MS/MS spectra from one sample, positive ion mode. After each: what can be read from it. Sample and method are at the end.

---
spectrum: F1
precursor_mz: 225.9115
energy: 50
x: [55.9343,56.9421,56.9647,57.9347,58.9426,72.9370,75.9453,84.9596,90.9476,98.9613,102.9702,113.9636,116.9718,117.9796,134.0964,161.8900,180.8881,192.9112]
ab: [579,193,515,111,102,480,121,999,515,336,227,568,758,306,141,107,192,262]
Likely inorganic or metal-containing ion.

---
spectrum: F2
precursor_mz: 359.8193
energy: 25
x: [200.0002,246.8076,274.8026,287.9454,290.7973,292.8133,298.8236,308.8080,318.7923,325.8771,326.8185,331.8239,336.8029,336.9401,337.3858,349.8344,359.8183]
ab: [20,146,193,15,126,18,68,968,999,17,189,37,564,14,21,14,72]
Likely inorganic or metal-containing ion.

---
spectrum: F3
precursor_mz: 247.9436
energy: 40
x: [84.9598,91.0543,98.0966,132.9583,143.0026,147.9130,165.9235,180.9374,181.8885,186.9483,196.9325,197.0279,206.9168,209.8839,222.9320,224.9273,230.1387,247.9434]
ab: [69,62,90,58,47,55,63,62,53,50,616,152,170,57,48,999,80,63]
Likely inorganic or metal-containing ion.

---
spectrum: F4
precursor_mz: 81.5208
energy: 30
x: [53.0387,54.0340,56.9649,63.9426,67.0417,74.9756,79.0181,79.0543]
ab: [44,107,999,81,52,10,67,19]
No annotation.

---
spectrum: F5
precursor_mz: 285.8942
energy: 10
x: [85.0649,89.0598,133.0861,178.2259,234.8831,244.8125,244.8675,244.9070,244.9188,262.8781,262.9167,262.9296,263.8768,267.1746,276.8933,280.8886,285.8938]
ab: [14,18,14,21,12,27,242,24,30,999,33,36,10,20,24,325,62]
Likely inorganic or metal-containing ion.

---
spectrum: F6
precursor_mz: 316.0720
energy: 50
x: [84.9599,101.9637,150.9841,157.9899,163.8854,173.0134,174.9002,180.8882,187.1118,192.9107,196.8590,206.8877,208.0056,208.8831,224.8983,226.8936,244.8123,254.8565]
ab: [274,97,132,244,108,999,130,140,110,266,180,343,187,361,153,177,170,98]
Likely metal adduct ion.

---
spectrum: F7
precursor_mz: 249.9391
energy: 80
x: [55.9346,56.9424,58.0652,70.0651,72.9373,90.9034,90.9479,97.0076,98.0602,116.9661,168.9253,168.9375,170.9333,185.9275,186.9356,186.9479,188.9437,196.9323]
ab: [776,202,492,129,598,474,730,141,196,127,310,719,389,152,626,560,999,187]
Likely inorganic or metal-containing ion.

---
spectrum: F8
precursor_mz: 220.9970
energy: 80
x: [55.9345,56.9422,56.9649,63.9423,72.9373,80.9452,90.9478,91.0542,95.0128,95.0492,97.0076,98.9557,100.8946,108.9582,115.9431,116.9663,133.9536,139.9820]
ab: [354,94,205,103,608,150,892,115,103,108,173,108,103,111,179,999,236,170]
Likely inorganic or metal-containing ion.

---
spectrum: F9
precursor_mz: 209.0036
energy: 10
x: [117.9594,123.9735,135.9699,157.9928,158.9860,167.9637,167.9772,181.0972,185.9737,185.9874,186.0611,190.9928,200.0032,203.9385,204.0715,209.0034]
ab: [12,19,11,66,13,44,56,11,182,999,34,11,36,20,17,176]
Likely inorganic or metal-containing ion.

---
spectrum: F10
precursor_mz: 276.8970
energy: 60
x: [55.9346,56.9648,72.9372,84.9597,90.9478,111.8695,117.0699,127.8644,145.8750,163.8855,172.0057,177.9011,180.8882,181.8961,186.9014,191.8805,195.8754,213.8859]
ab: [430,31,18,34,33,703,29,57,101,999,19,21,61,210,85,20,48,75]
Likely inorganic or metal-containing ion.

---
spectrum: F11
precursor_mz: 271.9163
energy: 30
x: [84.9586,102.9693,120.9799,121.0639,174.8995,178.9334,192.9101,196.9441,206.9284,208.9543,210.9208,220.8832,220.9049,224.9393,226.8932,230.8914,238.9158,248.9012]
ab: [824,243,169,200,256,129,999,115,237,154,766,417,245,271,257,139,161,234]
Likely inorganic or metal-containing ion. This scan alone may not settle the call.

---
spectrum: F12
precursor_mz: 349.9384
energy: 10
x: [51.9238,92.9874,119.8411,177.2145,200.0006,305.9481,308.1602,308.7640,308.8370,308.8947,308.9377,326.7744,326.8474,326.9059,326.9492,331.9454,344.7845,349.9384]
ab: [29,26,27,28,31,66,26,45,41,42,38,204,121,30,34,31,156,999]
Likely inorganic or metal-containing ion.

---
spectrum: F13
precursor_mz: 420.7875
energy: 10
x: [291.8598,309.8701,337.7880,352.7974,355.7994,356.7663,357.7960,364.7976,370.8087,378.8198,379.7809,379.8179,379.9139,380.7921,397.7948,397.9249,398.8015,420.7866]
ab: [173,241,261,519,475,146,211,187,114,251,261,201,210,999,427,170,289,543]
Likely inorganic or metal-containing ion.

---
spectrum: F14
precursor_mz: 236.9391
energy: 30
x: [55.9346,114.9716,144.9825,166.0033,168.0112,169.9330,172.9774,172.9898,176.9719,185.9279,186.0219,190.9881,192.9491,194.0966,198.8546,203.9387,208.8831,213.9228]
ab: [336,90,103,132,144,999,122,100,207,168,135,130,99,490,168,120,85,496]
Likely inorganic or metal-containing ion.

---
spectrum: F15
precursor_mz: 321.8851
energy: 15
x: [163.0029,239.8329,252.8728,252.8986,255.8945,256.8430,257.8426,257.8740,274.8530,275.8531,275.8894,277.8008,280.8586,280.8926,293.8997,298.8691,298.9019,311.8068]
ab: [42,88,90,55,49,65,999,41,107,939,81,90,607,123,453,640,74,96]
Likely inorganic or metal-containing ion.

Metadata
Species named by the depositors: Homo sapiens
Dataset: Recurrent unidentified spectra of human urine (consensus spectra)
